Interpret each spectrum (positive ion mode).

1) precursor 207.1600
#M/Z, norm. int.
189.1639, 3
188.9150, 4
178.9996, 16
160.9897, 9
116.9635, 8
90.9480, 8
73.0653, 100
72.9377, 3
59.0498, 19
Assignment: C10H23O4+; most likely C10H22O4 as [M+H]+. No structure assigned. A better scan would help confirm this. Estimated probability 0.73. tR 5.2 min.
Ranked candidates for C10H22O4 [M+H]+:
COCC(C)OCC(C)OCC(C)O (0.30)
2-[2-(2-methoxypropoxy)propoxy]propan-1-ol, COC(C)COC(C)COC(C)CO (0.06)
1-[2-(2-methoxypropoxy)propoxy]propan-2-ol, COC(C)COC(C)COCC(C)O (0.03)
not listed (0.61)
Assigned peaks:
73.0653 C4H9O+
59.0498 C3H7O+

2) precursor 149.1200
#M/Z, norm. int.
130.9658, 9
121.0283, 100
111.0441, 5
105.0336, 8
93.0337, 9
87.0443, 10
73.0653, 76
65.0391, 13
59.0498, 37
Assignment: No confident formula. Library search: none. tR 5.1 min.

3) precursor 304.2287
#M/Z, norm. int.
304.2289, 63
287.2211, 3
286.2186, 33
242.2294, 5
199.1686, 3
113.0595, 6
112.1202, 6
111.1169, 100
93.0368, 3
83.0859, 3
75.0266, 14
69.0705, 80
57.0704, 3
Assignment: Neutral losses: H2O to 286.2186. Formula candidates: C16H34NO2S+, score 0.50. The first would be C16H33NO2S as [M+H]+. Under C16H34NO2S+: main product ions: 286.2186 C16H32NOS+, 113.0595 C6H9O2+, 111.1169 C8H15+, 75.0266 C3H7S+, 69.0705 C5H9+. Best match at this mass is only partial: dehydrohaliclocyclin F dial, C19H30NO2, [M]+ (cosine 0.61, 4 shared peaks). tR 5.4 min.

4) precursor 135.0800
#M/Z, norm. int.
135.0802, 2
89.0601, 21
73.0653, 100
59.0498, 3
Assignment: Composition C9H11O+; not identified further. tR 5.1 min.

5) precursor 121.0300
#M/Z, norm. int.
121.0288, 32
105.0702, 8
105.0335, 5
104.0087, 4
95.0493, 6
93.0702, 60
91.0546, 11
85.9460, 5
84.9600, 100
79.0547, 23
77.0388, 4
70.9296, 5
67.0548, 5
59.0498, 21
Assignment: Best ion formula, uncertain: C7H5O2+. Much of the strong signal is not assigned to this ion. tR 5.2 min.

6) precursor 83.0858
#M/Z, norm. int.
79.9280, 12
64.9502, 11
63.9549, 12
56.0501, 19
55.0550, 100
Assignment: C6H11+; most likely C6H12O as [M+H-H2O]+. No structure assigned. A better scan would help confirm this. Estimated probability 0.84. tR 5.4 min.
Ranked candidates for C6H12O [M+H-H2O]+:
2-HEXEN-1-OL, CCCC=CCO (0.19)
Cyclohexanol, OC1CCCCC1 (0.06)
1-hexen-3-ol, C=CC(O)CCC (0.05)
not listed (0.70)
Assigned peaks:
55.0550 C4H7+ loss of C2H4

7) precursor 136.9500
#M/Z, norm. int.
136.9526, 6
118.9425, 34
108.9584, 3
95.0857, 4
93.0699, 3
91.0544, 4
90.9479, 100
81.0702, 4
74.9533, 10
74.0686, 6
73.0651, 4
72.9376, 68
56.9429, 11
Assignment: Likely inorganic or metal-containing ion. Estimated probability 0.80. tR 5.0 min.

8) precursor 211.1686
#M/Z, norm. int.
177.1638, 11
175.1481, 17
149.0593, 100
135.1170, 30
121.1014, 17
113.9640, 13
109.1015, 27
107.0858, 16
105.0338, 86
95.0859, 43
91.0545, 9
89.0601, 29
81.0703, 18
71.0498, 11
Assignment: C13H23O2+; most likely C13H22O2 as [M+H]+. No structure assigned. tR 5.2 min.

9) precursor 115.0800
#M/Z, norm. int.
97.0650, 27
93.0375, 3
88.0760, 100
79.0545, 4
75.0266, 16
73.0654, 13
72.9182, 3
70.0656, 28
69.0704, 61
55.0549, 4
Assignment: No confident formula. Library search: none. tR 5.4 min.

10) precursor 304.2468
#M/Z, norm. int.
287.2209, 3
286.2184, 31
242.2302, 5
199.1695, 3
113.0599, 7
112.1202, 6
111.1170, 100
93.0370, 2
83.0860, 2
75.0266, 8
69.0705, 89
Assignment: [M+NH4]+ of C16H30O4, probably 2,2,4-Trimethyl-1,3-pentadienol diisobutyrate, CC(C)C(=O)OCC(C)(C)C(OC(=O)C(C)C)C(C)C. Estimated probability 0.88. tR 5.1 min.
Ranked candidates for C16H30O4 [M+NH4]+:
2,2,4-Trimethyl-1,3-pentadienol diisobutyrate, CC(C)C(=O)OCC(C)(C)C(OC(=O)C(C)C)C(C)C (0.88)
not listed (0.12)
Assigned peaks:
113.0599 C6H9O2+
111.1170 C8H15+
69.0705 C5H9+

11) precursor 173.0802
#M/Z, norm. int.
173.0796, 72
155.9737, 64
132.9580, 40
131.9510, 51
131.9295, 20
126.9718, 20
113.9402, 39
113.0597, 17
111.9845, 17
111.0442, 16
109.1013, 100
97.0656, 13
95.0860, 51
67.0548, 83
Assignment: Best ion formula, uncertain: C8H13O4+. tR 5.2 min.

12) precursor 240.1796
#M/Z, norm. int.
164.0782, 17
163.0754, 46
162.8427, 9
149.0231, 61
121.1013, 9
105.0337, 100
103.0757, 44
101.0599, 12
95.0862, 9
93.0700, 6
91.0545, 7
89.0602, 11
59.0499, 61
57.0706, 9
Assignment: Composition C10H26NO5+; not identified further. tR 5.3 min.

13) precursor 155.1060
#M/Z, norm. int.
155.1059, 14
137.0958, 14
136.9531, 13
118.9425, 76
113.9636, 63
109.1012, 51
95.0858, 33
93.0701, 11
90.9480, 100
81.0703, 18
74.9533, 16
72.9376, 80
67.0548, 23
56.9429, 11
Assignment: C9H15O2+; most likely C9H14O2 as [M+H]+. No structure assigned. Much of the strong signal is not assigned to this ion. tR 5.4 min.

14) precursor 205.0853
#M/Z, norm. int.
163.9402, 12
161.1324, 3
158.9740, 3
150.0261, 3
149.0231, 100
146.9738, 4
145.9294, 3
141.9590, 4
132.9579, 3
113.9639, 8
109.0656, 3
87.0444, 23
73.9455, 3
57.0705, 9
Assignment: [M+H-H2O]+ of C12H14O4; probably Monobutyl phthalate, CCCCOC(=O)c1ccccc1C(=O)O or a near isomer. A better scan would help confirm this. Estimated probability 0.74. tR 5.4 min.
Ranked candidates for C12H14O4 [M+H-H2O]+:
Monobutyl phthalate, CCCCOC(=O)c1ccccc1C(=O)O (0.41)
Diethyl phthalate, CCOC(=O)c1ccccc1C(=O)OCC (0.04)
not listed (0.55)
Assigned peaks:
149.0231 C8H5O3+ loss of C4H8
87.0444 C4H7O2+
57.0705 C4H9+

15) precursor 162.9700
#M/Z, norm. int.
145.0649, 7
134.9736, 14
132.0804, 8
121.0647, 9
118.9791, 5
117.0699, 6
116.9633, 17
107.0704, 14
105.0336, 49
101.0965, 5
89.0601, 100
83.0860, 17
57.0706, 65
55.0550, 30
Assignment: No confident formula. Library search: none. tR 5.0 min.

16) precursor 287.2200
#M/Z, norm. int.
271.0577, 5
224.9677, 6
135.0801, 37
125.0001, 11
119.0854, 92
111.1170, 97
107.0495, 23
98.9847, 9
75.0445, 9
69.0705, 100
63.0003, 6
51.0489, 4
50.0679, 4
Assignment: [M+H]+ of C16H30O4, probably 2,2,4-Trimethyl-1,3-pentadienol diisobutyrate, CC(C)C(=O)OCC(C)(C)C(OC(=O)C(C)C)C(C)C. Estimated probability 0.79. tR 5.3 min.
Ranked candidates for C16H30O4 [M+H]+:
2,2,4-Trimethyl-1,3-pentadienol diisobutyrate, CC(C)C(=O)OCC(C)(C)C(OC(=O)C(C)C)C(C)C (0.79)
not listed (0.21)
Assigned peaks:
135.0801 C9H11O+
119.0854 C9H11+
111.1170 C8H15+
107.0495 C7H7O+
75.0445 C3H7O2+
69.0705 C5H9+

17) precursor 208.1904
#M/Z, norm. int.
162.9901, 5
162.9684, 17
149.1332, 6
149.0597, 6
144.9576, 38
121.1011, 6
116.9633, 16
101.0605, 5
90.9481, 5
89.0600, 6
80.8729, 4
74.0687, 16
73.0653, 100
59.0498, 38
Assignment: C10H26NO3+; most likely C10H22O3 as [M+NH4]+. No structure assigned. A better scan would help confirm this. Estimated probability 0.78. tR 5.0 min.
Assigned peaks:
101.0605 C5H9O2+
89.0600 C4H9O2+
73.0653 C4H9O+
59.0498 C3H7O+

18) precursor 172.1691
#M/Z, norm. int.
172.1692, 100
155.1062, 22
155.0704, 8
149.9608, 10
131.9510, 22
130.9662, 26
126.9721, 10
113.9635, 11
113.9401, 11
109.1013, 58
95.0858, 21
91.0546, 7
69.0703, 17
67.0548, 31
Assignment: Best ion formula, uncertain: C10H22NO+. tR 5.4 min.

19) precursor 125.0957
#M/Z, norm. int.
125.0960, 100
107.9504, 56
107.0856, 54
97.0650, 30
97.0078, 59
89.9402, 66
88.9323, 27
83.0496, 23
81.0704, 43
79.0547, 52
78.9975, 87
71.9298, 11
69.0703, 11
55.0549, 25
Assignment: Composition C8H13O+; not identified further. A better scan would help confirm this. tR 5.4 min.

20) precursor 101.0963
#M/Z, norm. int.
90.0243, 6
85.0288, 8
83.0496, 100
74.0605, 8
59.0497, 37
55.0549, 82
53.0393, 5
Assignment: C6H13O+; most likely C6H12O as [M+H]+. No structure assigned. Estimated probability 0.97. tR 5.1 min.
Ranked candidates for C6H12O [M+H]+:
3-Hexen-1-ol, CCC=CCCO (0.27)
1-hexen-3-ol, C=CC(O)CCC (0.07)
Methyl isobutyl ketone, CC(=O)CC(C)C (0.06)
3-Methyl-1-penten-3-ol, C=CC(C)(O)CC (0.05)
not listed (0.55)
Assigned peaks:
59.0497 C3H7O+ loss of C3H6
55.0549 C4H7+ loss of C2H6O
53.0393 C4H5+ loss of C2H8O

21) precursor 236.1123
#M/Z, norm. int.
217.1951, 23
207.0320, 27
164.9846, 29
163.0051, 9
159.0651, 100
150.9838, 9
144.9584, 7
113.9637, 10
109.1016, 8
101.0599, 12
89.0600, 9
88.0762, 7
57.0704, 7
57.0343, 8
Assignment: Tentatively triacetin, CC(=O)OCC(COC(C)=O)OC(C)=O or a related isomer (C9H14O6, [M+NH4]+). Estimated probability 0.63. tR 5.1 min.
Ranked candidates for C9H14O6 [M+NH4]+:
triacetin, CC(=O)OCC(COC(C)=O)OC(C)=O (0.43)
not listed (0.57)
Assigned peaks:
159.0651 C7H11O4+ loss of C2H7NO2
109.1016 C8H13+
101.0599 C5H9O2+
89.0600 C4H9O2+
57.0704 C4H9+
57.0343 C3H5O+

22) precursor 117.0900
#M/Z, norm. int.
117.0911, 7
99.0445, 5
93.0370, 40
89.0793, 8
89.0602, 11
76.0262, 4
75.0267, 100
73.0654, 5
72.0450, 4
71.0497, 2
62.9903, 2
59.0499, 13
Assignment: C6H13O2+; most likely C6H12O2 as [M+H]+. No structure assigned. Much of the strong signal is not assigned to this ion. tR 5.3 min.

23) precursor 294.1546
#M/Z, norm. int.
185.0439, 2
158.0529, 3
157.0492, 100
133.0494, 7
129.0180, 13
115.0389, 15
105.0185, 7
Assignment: [M+NH4]+ of C12H20O7, probably Triethyl citrate, CCOC(=O)CC(O)(CC(=O)OCC)C(=O)OCC. Estimated probability 0.88. tR 5.1 min.
Ranked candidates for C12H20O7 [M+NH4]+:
Triethyl citrate, CCOC(=O)CC(O)(CC(=O)OCC)C(=O)OCC (0.88)
not listed (0.12)
Assigned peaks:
157.0492 C7H9O4+
133.0494 C5H9O4+
129.0180 C5H5O4+
115.0389 C5H7O3+
105.0185 C3H5O4+

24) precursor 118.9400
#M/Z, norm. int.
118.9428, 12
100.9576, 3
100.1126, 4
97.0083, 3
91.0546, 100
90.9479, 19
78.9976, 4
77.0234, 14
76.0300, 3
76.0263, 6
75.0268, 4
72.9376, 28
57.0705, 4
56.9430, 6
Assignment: No confident formula. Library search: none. tR 5.1 min.

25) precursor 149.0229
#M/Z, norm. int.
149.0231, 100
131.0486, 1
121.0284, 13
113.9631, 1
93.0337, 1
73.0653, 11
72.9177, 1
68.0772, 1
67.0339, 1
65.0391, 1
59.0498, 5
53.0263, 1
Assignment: Composition C8H5O3+; not identified further. A better scan would help confirm this. tR 5.3 min.

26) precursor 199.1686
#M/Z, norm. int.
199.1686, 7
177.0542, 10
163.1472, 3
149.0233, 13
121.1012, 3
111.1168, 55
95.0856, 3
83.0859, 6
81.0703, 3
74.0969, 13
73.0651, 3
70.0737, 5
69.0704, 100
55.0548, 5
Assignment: C12H23O2+; most likely C12H22O2 as [M+H]+. No structure assigned. Estimated probability 0.88. tR 5.2 min.
Assigned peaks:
199.1686 C12H23O2+ precursor
111.1168 C8H15+ loss of C4H8O2
83.0859 C6H11+
69.0704 C5H9+
55.0548 C4H7+

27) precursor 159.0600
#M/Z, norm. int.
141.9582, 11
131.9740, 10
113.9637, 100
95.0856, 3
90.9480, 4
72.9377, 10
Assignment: Likely inorganic or metal-containing ion. Estimated probability 0.80. tR 5.1 min.

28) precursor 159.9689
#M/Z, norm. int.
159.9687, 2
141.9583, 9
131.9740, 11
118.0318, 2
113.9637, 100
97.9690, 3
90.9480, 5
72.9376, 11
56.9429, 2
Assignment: Likely inorganic or metal-containing ion. Estimated probability 0.80. tR 5.2 min.

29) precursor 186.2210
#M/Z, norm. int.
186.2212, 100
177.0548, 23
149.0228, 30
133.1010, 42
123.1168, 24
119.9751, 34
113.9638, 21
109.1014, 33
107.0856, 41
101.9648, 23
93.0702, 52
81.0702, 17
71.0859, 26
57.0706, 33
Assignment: Best ion formula, uncertain: C12H28N+. Much of the strong signal is not assigned to this ion. tR 5.3 min.

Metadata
The study covers: Bacteria, Fungi
Mass spectrometer: Q Exactive Plus
Run details: setting: high humidity chamber (94% relative humidity); material: building material coupon swab
Data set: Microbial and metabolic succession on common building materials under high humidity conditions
Tags: metabolomics, built environment
MassIVE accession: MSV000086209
